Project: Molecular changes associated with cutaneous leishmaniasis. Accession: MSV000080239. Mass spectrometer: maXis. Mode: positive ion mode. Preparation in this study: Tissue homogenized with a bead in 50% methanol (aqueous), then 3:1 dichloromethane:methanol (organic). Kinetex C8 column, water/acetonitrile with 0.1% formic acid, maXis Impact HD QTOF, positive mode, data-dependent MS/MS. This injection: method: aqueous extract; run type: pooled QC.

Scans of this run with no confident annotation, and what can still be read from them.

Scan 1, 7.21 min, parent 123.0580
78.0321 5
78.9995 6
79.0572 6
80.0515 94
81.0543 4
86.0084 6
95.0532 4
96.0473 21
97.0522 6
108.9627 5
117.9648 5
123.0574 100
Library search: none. Formula: undetermined. Precursor loses HCN to 96.0473, HNCO to 80.0515.

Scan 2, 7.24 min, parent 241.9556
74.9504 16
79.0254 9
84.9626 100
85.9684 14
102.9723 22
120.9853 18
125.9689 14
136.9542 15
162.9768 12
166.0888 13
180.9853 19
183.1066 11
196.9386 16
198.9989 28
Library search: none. Formula candidates: C5H6Cl2N3O2S+ 0.10.

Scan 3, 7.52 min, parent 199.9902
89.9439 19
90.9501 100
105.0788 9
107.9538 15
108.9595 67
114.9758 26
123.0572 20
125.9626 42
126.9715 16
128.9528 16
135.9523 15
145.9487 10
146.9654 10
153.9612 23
Likely inorganic or metal-containing ion.
